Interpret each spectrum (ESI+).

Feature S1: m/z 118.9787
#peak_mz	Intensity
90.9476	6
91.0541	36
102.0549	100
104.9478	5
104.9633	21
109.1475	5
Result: No confident formula. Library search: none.

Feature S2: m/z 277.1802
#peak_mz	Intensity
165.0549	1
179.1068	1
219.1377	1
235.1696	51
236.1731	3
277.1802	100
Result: C17H25O3+; most likely C17H24O3 as [M+H]+. No structure assigned. Confidence 0.74.
Peak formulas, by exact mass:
277.1802: C17H25O3+ (precursor)
235.1696: C15H23O2+ (loss of C2H2O)
Structure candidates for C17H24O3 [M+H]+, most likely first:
0.09 (3,6-ditert-butyl-2-formylphenyl) acetate, CC(=O)Oc1c(C(C)(C)C)ccc(C(C)(C)C)c1C=O
0.04 (2,6-ditert-butyl-4-formylphenyl) acetate, CC(=O)Oc1c(C(C)(C)C)cc(C=O)cc1C(C)(C)C
0.03 CC(=O)OC=C1C=C(C(C)(C)C)C(=O)C(C(C)(C)C)=C1
0.84 other

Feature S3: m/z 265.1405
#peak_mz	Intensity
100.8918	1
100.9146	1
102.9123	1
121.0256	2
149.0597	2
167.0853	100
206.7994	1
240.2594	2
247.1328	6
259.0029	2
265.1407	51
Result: Ranked ion formulas (unconfirmed): C13H22NaO4+ 0.11. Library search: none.

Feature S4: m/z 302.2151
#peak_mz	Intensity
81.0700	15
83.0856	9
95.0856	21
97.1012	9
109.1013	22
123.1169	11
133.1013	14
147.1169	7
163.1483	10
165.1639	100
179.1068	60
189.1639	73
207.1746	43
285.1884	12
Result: Best ion formula, uncertain: C16H32NO2S+. Confidence 0.81.
Peak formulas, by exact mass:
285.1884: C16H29O2S+ (loss of NH3)
207.1746: C14H23O+ (loss of C2H9NOS)
189.1639: C14H21+ (loss of C2H11NO2S)
165.1639: C12H21+ (loss of C4H11NO2S)
163.1483: C12H19+ (loss of C4H13NO2S)
147.1169: C11H15+ (loss of C5H17NO2S)
133.1013: C10H13+ (loss of C6H19NO2S)
123.1169: C9H15+ (loss of C7H17NO2S)
109.1013: C8H13+ (loss of C8H19NO2S)
97.1012: C7H13+
95.0856: C7H11+
83.0856: C6H11+
81.0700: C6H9+

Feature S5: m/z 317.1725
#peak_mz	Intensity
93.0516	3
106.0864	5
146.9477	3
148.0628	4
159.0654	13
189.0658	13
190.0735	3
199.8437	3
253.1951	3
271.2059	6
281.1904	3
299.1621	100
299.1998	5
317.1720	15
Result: Neutral losses: H2O to 299.1621. No confident formula. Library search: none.

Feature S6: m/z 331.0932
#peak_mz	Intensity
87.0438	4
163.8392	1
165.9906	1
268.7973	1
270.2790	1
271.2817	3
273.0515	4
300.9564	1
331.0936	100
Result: Best ion formula, uncertain: C19H16NaO4+. Confidence 0.62.
Peak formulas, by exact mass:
331.0936: C19H16NaO4+ (precursor)
273.0515: C16H10NaO3+ (loss of C3H6O)
87.0438: C4H7O2+

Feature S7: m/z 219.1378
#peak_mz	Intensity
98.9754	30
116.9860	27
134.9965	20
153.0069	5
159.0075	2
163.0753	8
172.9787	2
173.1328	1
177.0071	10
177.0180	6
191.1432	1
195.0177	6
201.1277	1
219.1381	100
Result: Best ion formula, uncertain: C14H19O2+. This spectrum alone may not be enough to confirm it.

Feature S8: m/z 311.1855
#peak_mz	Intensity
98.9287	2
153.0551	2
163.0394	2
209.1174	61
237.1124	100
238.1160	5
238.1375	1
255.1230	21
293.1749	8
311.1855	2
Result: C17H27O5+; most likely C17H26O5 as [M+H]+. No structure assigned. Confidence 0.83.
Peak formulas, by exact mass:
311.1855: C17H27O5+ (precursor)
293.1749: C17H25O4+ (loss of H2O)
255.1230: C13H19O5+ (loss of C4H8)
237.1124: C13H17O4+ (loss of C4H10O)
209.1174: C12H17O3+ (loss of C5H10O2)

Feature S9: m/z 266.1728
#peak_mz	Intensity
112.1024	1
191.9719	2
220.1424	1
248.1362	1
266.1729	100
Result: The ion is C13H25NNaO3+. Another ion of the same compound would help confirm this.

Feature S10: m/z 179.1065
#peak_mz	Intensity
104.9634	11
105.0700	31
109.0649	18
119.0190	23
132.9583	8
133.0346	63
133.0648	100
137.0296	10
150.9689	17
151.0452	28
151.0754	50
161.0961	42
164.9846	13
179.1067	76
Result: C11H15O2+; most likely C11H14O2 as [M+H]+. No structure assigned. Confidence 0.90.
Peak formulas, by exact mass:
179.1067: C11H15O2+ (precursor)
161.0961: C11H13O+ (loss of H2O)
151.0754: C9H11O2+ (loss of C2H4)
133.0648: C9H9O+ (loss of C2H6O)
109.0649: C7H9O+ (loss of C4H6O)
105.0700: C8H9+ (loss of C3H6O2)

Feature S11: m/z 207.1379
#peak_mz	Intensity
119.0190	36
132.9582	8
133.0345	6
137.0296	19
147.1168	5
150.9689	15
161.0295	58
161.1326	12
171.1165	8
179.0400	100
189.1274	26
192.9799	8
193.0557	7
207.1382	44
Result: Best ion formula, uncertain: C13H19O2+. This spectrum alone may not be enough to confirm it. Some main peaks are unassigned, so the spectrum may be mixed.

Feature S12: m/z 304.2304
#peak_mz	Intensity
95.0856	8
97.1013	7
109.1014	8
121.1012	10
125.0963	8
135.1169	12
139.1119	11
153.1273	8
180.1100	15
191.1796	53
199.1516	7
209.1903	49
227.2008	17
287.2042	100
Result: Neutral losses: NH3 to 287.2042. Ranked ion formulas (unconfirmed): C16H34NO2S+ 0.69. If right, neutral C16H33NO2S, [M+H]+. Assuming C16H34NO2S+: fragments: 287.2042 C16H31O2S+, 227.2008 C14H27O2+, 209.1903 C14H25O+, 199.1516 C12H23S+, 191.1796 C14H23+, 153.1273 C10H17O+, 139.1119 C9H15O+, 135.1169 C10H15+, 125.0963 C8H13O+, 121.1012 C9H13+, 109.1014 C8H13+, 97.1013 C7H13+, 95.0856 C7H11+. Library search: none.

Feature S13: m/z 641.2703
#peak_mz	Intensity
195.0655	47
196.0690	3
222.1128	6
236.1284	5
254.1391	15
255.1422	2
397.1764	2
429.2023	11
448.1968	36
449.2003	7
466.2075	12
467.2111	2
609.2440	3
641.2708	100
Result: Tentatively COC(=O)C1C2CC3OC4(CCN3CC2CC(OC(=O)c2cc(OC)c(OC)c(OC)c2)C1OC)C(=O)Nc1cc(OC)ccc14 (C33H40N2O11, [M+H]+). Confidence 0.50.
Peak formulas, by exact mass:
641.2708: C33H41N2O11+ (precursor)
609.2440: C32H37N2O10+ (loss of CH4O)
466.2075: C23H32NO9+ (loss of C10H9NO2)
448.1968: C23H30NO8+ (loss of C10H11NO3)
429.2023: C23H29N2O6+
397.1764: C22H25N2O5+
254.1391: C13H20NO4+
236.1284: C13H18NO3+
222.1128: C12H16NO3+
195.0655: C10H11O4+
Structure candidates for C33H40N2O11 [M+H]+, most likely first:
0.50 COC(=O)C1C2CC3OC4(CCN3CC2CC(OC(=O)c2cc(OC)c(OC)c(OC)c2)C1OC)C(=O)Nc1cc(OC)ccc14
0.07 COC(=O)C1C2CC3C4=Nc5cc(OC)ccc5C4(OO)CCN3CC2CC(OC(=O)c2cc(OC)c(OC)c(OC)c2)C1OC
0.43 other

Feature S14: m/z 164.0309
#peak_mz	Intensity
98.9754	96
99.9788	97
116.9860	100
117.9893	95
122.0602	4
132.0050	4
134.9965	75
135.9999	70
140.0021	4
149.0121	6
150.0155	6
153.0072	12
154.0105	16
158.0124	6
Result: Neutral losses: C2H4 to 135.9999, C2H6O to 117.9893. No confident formula. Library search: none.

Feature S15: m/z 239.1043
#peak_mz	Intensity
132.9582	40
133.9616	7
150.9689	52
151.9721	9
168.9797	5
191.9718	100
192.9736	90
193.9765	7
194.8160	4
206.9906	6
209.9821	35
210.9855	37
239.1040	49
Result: The ion is C14H16NaO2+. Another ion of the same compound would help confirm this. Some main peaks are unassigned, so the spectrum may be mixed.
